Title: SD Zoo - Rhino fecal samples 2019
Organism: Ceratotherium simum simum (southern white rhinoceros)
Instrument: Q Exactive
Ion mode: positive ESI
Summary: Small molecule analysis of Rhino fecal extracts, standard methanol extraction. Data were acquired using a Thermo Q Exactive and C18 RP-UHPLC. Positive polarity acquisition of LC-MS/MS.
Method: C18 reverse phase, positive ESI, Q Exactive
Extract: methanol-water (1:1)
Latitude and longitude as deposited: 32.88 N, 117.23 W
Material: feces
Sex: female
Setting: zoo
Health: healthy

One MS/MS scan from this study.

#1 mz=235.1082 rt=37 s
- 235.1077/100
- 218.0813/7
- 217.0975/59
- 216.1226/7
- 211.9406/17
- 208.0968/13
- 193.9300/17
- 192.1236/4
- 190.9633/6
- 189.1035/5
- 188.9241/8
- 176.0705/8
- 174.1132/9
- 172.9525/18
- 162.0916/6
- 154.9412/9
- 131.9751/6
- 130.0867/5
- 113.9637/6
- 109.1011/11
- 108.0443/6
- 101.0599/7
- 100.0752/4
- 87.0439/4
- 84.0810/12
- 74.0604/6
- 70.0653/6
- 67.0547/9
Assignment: Best ion formula, uncertain: C12H15N2O3+. Estimated probability 0.63.
Assigned peaks: 67.0547 C5H7+; 70.0653 C4H8N+; 74.0604 C3H8NO+; 84.0810 C5H10N+; 87.0439 C4H7O2+; 100.0752 C5H10NO+; 101.0599 C5H9O2+; 108.0443 C6H6NO+; 109.1011 C8H13+; 130.0867 C6H12NO2+; 162.0916 C10H12NO+ (loss of C2H3NO2); 176.0705 C10H10NO2+ (loss of C2H5NO); 208.0968 C11H14NO3+ (loss of HCN); 217.0975 C12H13N2O2+ (loss of H2O); 218.0813 C12H12NO3+ (loss of NH3); 235.1077 precursor
